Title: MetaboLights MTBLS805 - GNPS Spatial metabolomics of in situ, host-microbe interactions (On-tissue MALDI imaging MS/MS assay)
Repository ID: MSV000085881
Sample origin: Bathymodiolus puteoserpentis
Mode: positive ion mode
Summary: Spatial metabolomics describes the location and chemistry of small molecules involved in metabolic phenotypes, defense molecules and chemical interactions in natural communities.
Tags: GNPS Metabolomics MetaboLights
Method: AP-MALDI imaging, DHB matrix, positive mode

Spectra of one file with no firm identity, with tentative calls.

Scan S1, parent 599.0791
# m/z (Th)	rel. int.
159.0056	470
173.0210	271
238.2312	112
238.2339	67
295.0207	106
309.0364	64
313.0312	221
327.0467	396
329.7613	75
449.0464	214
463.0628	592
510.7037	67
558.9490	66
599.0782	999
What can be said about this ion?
Ion formula probably C29H20NaO13+. Estimated probability 0.55.
Peak assignments: 159.0056 C7H4NaO3+ | 173.0210 C8H6NaO3+ | 295.0207 C14H8NaO6+ | 309.0364 C15H10NaO6+ | 313.0312 C14H10NaO7+ | 327.0467 C15H12NaO7+ | 463.0628 C22H16NaO10+ (loss of C7H4O3) | 599.0782 C29H20NaO13+ (precursor)

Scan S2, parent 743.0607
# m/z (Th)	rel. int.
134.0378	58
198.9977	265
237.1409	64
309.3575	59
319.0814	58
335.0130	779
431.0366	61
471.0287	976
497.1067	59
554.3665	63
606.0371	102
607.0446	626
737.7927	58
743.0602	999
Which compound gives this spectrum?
Tentative formulas, best first: C30H25NaO19P+ (score 0.29, explains 76%). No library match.

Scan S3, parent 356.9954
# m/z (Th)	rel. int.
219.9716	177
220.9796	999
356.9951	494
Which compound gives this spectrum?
Reads as inorganic or metal-containing ion. Estimated probability 0.65.

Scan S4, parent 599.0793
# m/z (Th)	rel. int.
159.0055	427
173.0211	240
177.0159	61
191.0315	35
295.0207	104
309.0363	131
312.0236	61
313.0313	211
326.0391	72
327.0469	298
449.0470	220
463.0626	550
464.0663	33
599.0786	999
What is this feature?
Ion formula probably C29H20NaO13+. Estimated probability 0.55.
Peak assignments: 159.0055 C7H4NaO3+ | 173.0211 C8H6NaO3+ | 177.0159 C7H6NaO4+ | 191.0315 C8H8NaO4+ | 295.0207 C14H8NaO6+ | 309.0363 C15H10NaO6+ | 312.0236 C14H9NaO7+• | 313.0313 C14H10NaO7+ | 326.0391 C15H11NaO7+• | 327.0469 C15H12NaO7+ | 449.0470 C21H14NaO10+ (loss of C8H6O3) | 463.0626 C22H16NaO10+ (loss of C7H4O3) | 599.0786 C29H20NaO13+ (precursor)

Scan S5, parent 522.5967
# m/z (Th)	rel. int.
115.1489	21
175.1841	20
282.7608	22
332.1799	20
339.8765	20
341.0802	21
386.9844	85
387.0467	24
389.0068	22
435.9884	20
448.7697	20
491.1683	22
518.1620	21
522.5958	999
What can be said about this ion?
Ion formula probably C36H76N+.

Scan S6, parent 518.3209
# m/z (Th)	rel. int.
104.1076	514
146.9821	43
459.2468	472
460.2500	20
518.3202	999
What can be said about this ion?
Tentatively the lipid LPC 16:0 (C24H50NO7P, [M+Na]+). Estimated probability 0.70.
Peak assignments: 104.1076 C5H14NO+ | 146.9821 C2H5NaO4P+ | 518.3202 C24H50NNaO7P+ (precursor)

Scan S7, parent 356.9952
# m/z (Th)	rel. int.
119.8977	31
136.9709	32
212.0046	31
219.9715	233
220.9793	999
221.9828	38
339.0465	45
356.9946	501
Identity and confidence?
Reads as inorganic or metal-containing ion. Estimated probability 0.80.

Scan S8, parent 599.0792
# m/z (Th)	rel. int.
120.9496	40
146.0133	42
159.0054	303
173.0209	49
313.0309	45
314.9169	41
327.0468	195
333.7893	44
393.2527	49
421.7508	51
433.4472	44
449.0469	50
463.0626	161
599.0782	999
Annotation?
Formula: undetermined. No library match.
